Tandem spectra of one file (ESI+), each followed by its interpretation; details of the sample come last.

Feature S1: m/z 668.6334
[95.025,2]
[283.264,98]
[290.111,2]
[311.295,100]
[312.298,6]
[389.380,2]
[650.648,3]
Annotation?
Best ion formula, uncertain: C45H82NO2+. Eluted at 29.4 min.
Structure candidates for C45H78O2 [M+NH4]+, most likely first: CCCCCC=CCC=CCCCCCCCC(=O)OC1CCC2(C)C(CCC3C2CCC2(C)C(C(C)CCCC(C)C)CCC32)C1 (0.28) | CCCCCCC=CCCCCCCCC(=O)OC1CCC2(C)C(=CCC3C2CCC2(C)C(C(C)CCC(CC)C(C)C)CCC32)C1 (0.11) | CCCCCCCCCCCCCCCCC(=O)OC1CCC2(C)C(=CCC3C2CCC2(C)C(C(C)C=CC(C)C(C)C)CCC32)C1 (0.06) | none of these (0.55)
Fragment ions: m/z 311.295 C20H39O2+ | m/z 283.264 C18H35O2+

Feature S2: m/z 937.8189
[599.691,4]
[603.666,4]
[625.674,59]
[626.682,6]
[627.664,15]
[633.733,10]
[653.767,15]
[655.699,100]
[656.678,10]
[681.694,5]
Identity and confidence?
Composition C59H110NaO6+; not identified further. A better scan would help confirm this. Eluted at 29.4 min.

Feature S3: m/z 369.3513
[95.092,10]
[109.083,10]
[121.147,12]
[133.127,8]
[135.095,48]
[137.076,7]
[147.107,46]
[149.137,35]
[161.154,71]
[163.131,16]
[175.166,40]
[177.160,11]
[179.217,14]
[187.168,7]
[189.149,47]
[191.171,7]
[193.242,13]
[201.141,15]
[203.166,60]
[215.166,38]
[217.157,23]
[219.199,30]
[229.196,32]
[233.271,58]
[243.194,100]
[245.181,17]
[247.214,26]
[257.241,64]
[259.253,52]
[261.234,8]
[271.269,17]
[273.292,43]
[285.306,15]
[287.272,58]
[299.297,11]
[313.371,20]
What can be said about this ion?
Best ion formula, uncertain: C27H45+. Much of the strong signal is not assigned to this ion. Eluted at 29.5 min.

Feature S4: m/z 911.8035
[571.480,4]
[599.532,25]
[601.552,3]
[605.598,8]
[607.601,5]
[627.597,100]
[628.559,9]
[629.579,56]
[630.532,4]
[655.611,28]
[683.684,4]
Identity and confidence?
Composition C57H108NaO6+; not identified further. A better scan would help confirm this. Eluted at 29.5 min.

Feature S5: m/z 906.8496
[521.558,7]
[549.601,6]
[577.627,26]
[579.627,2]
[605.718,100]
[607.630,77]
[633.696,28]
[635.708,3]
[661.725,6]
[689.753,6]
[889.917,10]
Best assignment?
Best ion formula, uncertain: C57H112NO6+. Eluted at 29.6 min.

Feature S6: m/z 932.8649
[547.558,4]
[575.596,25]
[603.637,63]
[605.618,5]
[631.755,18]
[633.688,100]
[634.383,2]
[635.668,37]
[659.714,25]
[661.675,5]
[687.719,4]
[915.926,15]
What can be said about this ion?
Best ion formula, uncertain: C59H114NO6+. A better scan would help confirm this. Eluted at 29.6 min.

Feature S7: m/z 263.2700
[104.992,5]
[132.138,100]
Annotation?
Best ion formula, uncertain: C14H35N2O2+. Eluted at 29.6 min.
Fragment ions: m/z 132.138 C7H18NO+

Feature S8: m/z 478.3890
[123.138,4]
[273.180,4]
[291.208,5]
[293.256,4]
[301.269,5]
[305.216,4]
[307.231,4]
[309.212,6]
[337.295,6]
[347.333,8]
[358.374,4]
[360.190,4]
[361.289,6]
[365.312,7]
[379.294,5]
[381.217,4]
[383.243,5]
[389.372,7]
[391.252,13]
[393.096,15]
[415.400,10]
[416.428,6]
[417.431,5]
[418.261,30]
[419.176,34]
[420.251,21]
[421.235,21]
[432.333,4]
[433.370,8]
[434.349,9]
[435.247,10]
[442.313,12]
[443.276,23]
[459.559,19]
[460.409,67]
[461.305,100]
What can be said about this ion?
Best ion formula, uncertain: C29H52NO4+. A better scan would help confirm this. Eluted at 29.7 min.

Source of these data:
Sample origin: Homo sapiens
Instrument: LTQ Velos ETD
Study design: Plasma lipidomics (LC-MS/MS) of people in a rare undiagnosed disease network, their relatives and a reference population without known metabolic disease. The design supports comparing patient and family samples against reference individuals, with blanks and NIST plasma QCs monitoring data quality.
Material: blood plasma
Clinical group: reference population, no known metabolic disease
Method: LC-MS/MS lipidomics positive mode
Title: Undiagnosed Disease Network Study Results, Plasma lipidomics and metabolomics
